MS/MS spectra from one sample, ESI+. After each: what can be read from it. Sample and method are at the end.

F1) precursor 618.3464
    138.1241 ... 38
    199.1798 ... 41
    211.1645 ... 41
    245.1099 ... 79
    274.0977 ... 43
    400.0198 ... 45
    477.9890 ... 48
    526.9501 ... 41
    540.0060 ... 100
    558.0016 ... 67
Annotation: Best ion formula, uncertain: C26H48N7O10+. This spectrum alone may not be enough to confirm it. Some main peaks are unassigned, so the spectrum may be mixed. RT 3.9 min.

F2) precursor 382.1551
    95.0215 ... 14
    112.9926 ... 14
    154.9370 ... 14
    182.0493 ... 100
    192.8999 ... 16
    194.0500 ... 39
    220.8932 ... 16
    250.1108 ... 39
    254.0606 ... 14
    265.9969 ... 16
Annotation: Mass differences fit C5H8O4 to 250.1108. Ion C16H24N5O4S+, likely [M+H]+ of C16H23N5O4S; structure open. Likely class: Purine nucleosides. RT 4.8 min.
Ranked candidates for C16H23N5O4S [M+H]+: CSc1nc(NCC=C(C)C)c2ncn(C3OC(CO)C(O)C3O)c2n1, p=0.45; C=C(C)CCNc1nc(SC)nc2c1ncn2C1OC(CO)C(O)C1O, p=0.08; CSc1nc2c(NCC=C(C)C)ncnc2n1C1OC(CO)C(O)C1O, p=0.04; none of these, p=0.43

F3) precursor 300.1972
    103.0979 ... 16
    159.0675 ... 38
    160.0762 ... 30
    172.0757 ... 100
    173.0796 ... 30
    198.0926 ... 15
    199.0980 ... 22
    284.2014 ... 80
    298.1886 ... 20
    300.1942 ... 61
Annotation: Composition C19H26NO2+; not identified further. RT 4.9 min.

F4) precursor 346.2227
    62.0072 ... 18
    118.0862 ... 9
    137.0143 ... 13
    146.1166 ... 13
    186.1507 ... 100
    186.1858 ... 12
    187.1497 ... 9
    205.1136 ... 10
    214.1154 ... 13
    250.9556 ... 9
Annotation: Best ion formula, uncertain: C17H32NO6+. Some main peaks are unassigned, so the spectrum may be mixed. RT 5.6 min.

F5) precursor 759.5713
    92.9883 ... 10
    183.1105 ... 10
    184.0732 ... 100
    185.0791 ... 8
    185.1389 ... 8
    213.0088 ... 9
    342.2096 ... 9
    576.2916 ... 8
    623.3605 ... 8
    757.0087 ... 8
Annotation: A weak lead: PC 34:2, C42H80NO8P, [M+H]+. What was isolated is the M+1 isotope of that ion. RT 6.9 min.

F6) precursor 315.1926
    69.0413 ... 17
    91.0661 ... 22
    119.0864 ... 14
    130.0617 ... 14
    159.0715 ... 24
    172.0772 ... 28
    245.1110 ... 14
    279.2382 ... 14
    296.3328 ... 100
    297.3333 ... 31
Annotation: Best ion formula, uncertain: C18H28NaO3+. Another ion of the same compound would help confirm this. Some main peaks are unassigned, so the spectrum may be mixed. RT 7.5 min.

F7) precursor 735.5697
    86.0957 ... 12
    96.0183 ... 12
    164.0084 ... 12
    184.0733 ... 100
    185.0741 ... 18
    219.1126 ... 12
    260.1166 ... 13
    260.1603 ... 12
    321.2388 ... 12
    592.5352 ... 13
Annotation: Small ions: 96.0183 C3H2N3O+, 86.0957 C5H12N+. Formula: undetermined. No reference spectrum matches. RT 8.2 min.

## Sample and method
Source given for the study: Homo sapiens
MS platform: maXis
Preparation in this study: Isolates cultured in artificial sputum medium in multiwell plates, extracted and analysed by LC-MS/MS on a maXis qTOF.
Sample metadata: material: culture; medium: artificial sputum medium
Data set: CF Strains ASM Media
